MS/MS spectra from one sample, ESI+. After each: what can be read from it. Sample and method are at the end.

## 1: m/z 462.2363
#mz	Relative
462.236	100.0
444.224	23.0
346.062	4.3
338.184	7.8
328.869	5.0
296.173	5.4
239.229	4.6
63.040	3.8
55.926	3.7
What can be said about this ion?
Formula candidates: C21H37ClN3O6+ (score 0.11, explains 49%). RT = 125 s

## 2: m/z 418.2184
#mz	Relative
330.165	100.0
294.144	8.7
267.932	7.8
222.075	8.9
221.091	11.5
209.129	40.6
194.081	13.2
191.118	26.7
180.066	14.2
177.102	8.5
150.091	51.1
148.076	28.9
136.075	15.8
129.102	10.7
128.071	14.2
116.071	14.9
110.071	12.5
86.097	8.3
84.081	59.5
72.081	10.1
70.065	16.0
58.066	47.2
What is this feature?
Small ions: 150.091 C9H12NO+, 129.102 C6H13N2O+, 128.071 C6H10NO2+, 116.071 C5H10NO2+, 110.071 C5H8N3+, 86.097 C5H12N+, 84.081 C5H10N+, 72.081 C4H10N+, 70.065 C4H8N+, 58.066 C3H8N+. Commonly read as 84.081 (lysine or pipecolate immonium), 70.065 (proline immonium), though other structures fit. Formula candidates: C18H32N3O8+ (score 0.30, explains 97%). RT = 25 s

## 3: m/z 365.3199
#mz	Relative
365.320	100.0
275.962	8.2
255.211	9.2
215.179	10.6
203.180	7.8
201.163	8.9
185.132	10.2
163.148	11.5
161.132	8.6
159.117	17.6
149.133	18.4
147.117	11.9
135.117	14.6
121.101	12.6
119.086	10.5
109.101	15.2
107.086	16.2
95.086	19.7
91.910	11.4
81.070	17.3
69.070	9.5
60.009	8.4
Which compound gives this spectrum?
Best ion formula, uncertain: C27H41+. (p = 0.78). RT = 319 s.
Peak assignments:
- 69.070: C5H9+
- 81.070: C6H9+
- 95.086: C7H11+
- 107.086: C8H11+
- 109.101: C8H13+
- 119.086: C9H11+
- 121.101: C9H13+
- 135.117: C10H15+
- 147.117: C11H15+
- 149.133: C11H17+
- 159.117: C12H15+
- 161.132: C12H17+
- 163.148: C12H19+
- 185.132: C14H17+
- 201.163: C15H21+
- 215.179: C16H23+
- 255.211: C19H27+
- 365.320: C27H41+ precursor

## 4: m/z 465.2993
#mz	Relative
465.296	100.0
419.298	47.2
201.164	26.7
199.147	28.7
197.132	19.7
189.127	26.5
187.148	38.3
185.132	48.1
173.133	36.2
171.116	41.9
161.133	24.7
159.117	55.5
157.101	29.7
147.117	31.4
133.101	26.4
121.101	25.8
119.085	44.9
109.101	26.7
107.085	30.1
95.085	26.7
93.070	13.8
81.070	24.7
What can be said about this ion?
Small ions: 173.133 C13H17+, 171.116 C13H15+, 161.133 C12H17+, 159.117 C12H15+, 157.101 C12H13+, 147.117 C11H15+, 133.101 C10H13+, 121.101 C9H13+, 119.085 C9H11+, 109.101 C8H13+, 107.085 C8H11+, 95.085 C7H11+, 93.070 C7H9+, 81.070 C6H9+. RT = 323 s

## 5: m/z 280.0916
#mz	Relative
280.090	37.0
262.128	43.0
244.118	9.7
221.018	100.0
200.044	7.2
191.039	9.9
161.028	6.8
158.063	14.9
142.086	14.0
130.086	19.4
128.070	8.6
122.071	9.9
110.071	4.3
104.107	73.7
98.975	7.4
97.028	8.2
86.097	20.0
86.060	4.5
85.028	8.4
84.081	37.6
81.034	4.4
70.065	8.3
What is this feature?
[M+Na]+ of C8H20NO6P; a weak lead is Glycero-3-phosphocholine, C[N+](C)(C)CCOP(=O)([O-])OCC(O)CO or something close to it. (p = 0.64). RT = 18 s.
Peak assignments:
- 70.065: C4H8N+
- 81.034: C5H5O+
- 84.081: C5H10N+
- 85.028: C4H5O2+
- 86.060: C4H8NO+
- 86.097: C5H12N+
- 97.028: C5H5O2+
- 104.107: C5H14NO+
- 128.070: C6H10NO2+
- 130.086: C6H12NO2+
- 142.086: C7H12NO2+
- 221.018: C5H11NaO6P+ (C3H9N lost)
- 280.090: C8H20NNaO6P+ precursor
Structure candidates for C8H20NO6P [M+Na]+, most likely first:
- Glycero-3-phosphocholine, C[N+](C)(C)CCOP(=O)([O-])OCC(O)CO 16%
- none of these 84%

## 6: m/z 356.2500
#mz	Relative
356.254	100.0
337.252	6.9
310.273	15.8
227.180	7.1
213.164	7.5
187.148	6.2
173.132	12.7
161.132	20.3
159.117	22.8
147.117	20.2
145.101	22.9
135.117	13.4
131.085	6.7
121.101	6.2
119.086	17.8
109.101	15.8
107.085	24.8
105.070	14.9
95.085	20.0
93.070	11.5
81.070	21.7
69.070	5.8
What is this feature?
Small ions: 147.117 C11H15+, 145.101 C11H13+, 135.117 C10H15+, 131.085 C10H11+, 121.101 C9H13+, 119.086 C9H11+, 109.101 C8H13+, 107.085 C8H11+, 105.070 C8H9+, 95.085 C7H11+, 93.070 C7H9+, 81.070 C6H9+, 69.070 C5H9+. RT = 279 s

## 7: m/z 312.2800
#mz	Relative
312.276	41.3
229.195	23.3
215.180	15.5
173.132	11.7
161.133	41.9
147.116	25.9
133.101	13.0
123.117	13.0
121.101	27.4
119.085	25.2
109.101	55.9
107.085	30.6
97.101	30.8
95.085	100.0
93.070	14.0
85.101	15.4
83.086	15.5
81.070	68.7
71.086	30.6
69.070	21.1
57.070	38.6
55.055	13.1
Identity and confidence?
Small ions: 109.101 C8H13+, 107.085 C8H11+, 97.101 C7H13+, 95.085 C7H11+, 93.070 C7H9+, 85.101 C6H13+, 83.086 C6H11+, 81.070 C6H9+, 71.086 C5H11+, 69.070 C5H9+, 57.070 C4H9+, 55.055 C4H7+. RT = 384 s

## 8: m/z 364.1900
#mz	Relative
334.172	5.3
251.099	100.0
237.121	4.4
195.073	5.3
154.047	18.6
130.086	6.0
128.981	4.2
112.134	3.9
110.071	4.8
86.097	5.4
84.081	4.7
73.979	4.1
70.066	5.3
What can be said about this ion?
Small ions: 130.086 C6H12NO2+, 86.097 C5H12N+, 70.066 C4H8N+. RT = 154 s

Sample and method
Species: Mus musculus
Acquired on: Q Exactive
Preparation in this study: Stool extracted with methanol-water (1:1); LC-MS/MS on Q Exactive, C18 reverse phase column, positive mode, sulfa drug internal standards.
This injection: treatment: MV; sleep: ad libitum; latitude and longitude as deposited: 42.06 N, 87.67 W; strain: C57BL/6N; method: C18 reverse phase, positive mode, Q Exactive; time: surgery; material: stool; extract: methanol-water (1:1)
Study: ONR Primary - Stool
